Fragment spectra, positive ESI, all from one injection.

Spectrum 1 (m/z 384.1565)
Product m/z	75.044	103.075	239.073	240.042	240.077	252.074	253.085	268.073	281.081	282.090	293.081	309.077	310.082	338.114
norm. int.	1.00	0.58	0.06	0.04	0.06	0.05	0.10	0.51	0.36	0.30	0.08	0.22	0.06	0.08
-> Small ions: 103.075 C5H11O2+, 75.044 C3H7O2+. Candidate ion formulas, none certain: C15H27N3NaO5S+ 0.20. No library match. Retention time: 12.9 min.

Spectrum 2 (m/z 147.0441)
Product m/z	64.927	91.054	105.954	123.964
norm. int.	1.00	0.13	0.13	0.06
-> Best ion formula, uncertain: C9H7O2+. This spectrum alone may not be enough to confirm it. Some main peaks are unassigned, so the spectrum may be mixed. Retention time: 12.9 min.

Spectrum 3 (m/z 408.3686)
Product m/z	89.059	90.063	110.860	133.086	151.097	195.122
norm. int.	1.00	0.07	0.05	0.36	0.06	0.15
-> Tentatively 2-[2-[2-(2-tetradecoxyethoxy)ethoxy]ethoxy]ethanol, CCCCCCCCCCCCCCOCCOCCOCCOCCO or a related isomer (C22H46O5, [M+NH4]+). Likely class: Organooxygen compounds. Confidence 0.64. Retention time: 13.7 min.
Candidates for C22H46O5 [M+NH4]+, with the chance of each: 2-[2-[2-(2-tetradecoxyethoxy)ethoxy]ethoxy]ethanol, CCCCCCCCCCCCCCOCCOCCOCCOCCO (0.64); other (0.36)

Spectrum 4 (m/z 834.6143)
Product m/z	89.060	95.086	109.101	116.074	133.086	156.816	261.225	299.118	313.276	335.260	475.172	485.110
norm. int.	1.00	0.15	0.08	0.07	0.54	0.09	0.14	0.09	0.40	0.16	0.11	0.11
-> Small ions: 109.101 C8H13+, 95.086 C7H11+, 89.060 C4H9O2+. Commonly read as 89.060 (polyethylene glycol unit), though other structures fit. No confident formula. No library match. Retention time: 14.2 min.

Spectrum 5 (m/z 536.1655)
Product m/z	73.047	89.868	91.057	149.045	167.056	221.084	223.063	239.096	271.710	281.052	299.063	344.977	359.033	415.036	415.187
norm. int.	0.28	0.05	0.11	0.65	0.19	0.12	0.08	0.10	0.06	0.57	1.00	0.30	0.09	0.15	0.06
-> Small ions: 167.056 C6H7N4O2+, 149.045 C6H5N4O+. No confident formula. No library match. Retention time: 14.3 min.

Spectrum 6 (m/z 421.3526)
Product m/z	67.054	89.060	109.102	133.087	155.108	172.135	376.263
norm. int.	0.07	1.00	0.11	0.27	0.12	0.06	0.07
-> C23H49O6+; most likely C23H48O6 as [M+H]+. No structure assigned. Likely class: Organooxygen compounds. Confidence 0.83. Retention time: 14.4 min.
Candidates for C23H48O6 [M+H]+, with the chance of each: 2-[2-[2-[2-(2-tridecoxyethoxy)ethoxy]ethoxy]ethoxy]ethanol, CCCCCCCCCCCCCOCCOCCOCCOCCOCCO (0.24); other (0.76)

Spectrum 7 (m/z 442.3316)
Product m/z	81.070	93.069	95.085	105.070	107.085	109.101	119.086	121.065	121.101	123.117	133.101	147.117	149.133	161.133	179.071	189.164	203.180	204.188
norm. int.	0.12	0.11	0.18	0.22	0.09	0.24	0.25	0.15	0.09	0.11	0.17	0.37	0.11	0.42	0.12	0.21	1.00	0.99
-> C28H44NO3+; most likely C28H40O3 as [M+NH4]+. No structure assigned. Confidence 0.85. Retention time: 14.5 min.

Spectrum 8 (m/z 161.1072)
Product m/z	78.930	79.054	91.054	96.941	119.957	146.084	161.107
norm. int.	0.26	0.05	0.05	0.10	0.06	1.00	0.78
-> C10H13N2+; most likely C10H12N2 as [M+H]+. No structure assigned. Confidence 0.75. Retention time: 15.3 min.

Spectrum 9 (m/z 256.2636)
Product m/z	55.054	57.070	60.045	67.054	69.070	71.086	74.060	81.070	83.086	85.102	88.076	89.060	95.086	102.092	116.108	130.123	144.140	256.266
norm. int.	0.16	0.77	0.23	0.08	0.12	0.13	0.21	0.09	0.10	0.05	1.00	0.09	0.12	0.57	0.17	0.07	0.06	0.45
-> Likely Palmitamide, CCCCCCCCCCCCCCCC(N)=O or a close isomer (C16H33NO, [M+H]+). Likely class: Fatty Acyls. Confidence 0.75. Retention time: 16.3 min.
Candidates for C16H33NO [M+H]+, with the chance of each: Palmitamide, CCCCCCCCCCCCCCCC(N)=O (0.75); other (0.25)

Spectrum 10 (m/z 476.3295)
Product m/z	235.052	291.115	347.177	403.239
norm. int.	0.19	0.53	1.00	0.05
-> Best ion formula, uncertain: C28H47NO3P+. Likely class: Benzene and substituted derivatives. Confidence 0.72. Retention time: 16.6 min.
Candidates for C28H43O3P [M+NH4]+, with the chance of each: bis(2,4-ditert-butylphenyl) hydrogen phosphite, CC(C)(C)c1ccc(OP(O)Oc2ccc(C(C)(C)C)cc2C(C)(C)C)c(C(C)(C)C)c1 (0.44); other (0.56)

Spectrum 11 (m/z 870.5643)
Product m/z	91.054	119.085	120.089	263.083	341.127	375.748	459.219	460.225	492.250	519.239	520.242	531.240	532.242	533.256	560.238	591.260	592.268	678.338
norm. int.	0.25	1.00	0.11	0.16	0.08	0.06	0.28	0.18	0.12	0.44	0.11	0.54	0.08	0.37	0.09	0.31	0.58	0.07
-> Small ions: 119.085 C9H11+, 91.054 C7H7+. Commonly read as 91.054 (benzyl or tropylium), though other structures fit. No confident formula. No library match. Retention time: 17.1 min.

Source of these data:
Source: Piper
Acquired on: Orbitrap ID-X
Preparation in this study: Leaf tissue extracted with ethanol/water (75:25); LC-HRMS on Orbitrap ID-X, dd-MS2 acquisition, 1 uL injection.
Extract: ethanol/water 75:25
Method: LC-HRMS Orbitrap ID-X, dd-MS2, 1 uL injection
Material: leaf
Study: Piper Plants LC-HRMS Screening
